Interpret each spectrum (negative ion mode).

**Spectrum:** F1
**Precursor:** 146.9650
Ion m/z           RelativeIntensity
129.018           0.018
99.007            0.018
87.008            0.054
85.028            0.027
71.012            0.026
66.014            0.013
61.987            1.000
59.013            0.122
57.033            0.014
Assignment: Reads as inorganic or metal-containing ion. This scan alone may not settle the call. RT 7.7 min. Energy setting: 30.

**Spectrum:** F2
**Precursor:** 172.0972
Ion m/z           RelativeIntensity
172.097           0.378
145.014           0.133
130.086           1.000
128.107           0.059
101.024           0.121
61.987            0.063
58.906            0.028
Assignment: [M-H]- of C8H15NO3; a weak lead is N-acetyl-l-leucine, CC(=O)NC(CC(C)C)C(=O)O or something close to it. Class: Carboxylic acids and derivatives. RT 7.7 min. Energy setting: 30.
Peak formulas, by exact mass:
m/z 101.024 C4H5O3- (C4H9N lost)
m/z 128.107 C7H14NO- (CO2 lost)
m/z 130.086 C6H12NO2- (C2H2O lost)
m/z 172.097 C8H14NO3- precursor
Chance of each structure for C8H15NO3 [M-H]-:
N-acetyl-l-leucine, CC(=O)NC(CC(C)C)C(=O)O, p=0.51
N-Acetyl-allo-isoleucine, CCC(C)C(NC(C)=O)C(=O)O, p=0.19
none of these, p=0.30

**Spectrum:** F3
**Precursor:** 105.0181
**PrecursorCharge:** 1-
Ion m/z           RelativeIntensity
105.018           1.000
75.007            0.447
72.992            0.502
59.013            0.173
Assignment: Ion formula probably C3H5O4-. RT 7.7 min. Energy setting: 30.
Peak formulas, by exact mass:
m/z 59.013 C2H3O2- (CH2O2 lost)
m/z 72.992 C2HO3- (CH4O lost)
m/z 75.007 C2H3O3- (CH2O lost)
m/z 105.018 C3H5O4- precursor

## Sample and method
Source: Arabidopsis thaliana
Mass spectrometer: Thermo Q Exactive HF hybrid Orbitrap
Preparation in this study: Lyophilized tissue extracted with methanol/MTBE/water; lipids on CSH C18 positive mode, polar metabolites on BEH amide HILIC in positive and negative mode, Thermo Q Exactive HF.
Method: HILIC amide, negative mode
Material: plant tissue
Title: Arabidopsis Nit1 knockout metabolomics
Repository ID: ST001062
